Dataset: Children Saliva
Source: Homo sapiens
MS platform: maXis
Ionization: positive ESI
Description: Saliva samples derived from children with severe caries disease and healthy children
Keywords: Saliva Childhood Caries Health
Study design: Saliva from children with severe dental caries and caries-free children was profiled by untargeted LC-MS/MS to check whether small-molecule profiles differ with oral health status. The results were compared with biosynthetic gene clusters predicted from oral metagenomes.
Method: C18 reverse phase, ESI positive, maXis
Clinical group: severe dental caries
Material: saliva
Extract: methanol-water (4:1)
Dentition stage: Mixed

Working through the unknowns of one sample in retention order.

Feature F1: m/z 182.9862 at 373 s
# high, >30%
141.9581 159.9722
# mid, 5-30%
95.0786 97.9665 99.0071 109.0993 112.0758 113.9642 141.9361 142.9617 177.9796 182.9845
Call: Reads as inorganic or metal-containing ion.

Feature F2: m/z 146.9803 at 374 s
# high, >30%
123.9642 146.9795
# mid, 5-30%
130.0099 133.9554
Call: Reads as inorganic or metal-containing ion. This scan alone may not settle the call.

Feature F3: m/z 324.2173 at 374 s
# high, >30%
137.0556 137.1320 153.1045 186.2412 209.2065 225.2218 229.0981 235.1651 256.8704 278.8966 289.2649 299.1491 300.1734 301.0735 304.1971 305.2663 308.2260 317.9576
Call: Ion formula probably C18H30NO4+. Some main peaks are unassigned, so the spectrum may be mixed.

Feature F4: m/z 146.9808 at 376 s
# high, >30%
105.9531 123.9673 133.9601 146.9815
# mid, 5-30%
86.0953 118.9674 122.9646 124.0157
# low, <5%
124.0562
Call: Reads as inorganic or metal-containing ion.

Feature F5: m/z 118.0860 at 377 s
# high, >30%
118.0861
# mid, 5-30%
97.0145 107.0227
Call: Ion formula C5H12NO2+; adduct and structure open.

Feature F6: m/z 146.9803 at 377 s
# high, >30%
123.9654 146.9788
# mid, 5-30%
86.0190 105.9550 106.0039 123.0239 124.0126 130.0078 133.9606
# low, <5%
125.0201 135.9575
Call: Reads as inorganic or metal-containing ion.

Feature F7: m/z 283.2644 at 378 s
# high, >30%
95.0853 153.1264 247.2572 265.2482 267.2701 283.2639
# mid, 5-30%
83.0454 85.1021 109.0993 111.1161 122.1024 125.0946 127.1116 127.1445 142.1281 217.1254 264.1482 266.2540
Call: Ion formula probably C18H35O2+. Some main peaks are unassigned, so the spectrum may be mixed.

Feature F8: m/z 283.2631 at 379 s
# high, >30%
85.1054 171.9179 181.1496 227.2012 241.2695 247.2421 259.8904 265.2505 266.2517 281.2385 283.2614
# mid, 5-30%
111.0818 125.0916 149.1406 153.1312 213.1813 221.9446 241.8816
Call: Ion formula C18H35O2+; adduct and structure open. Some main peaks are unassigned, so the spectrum may be mixed.
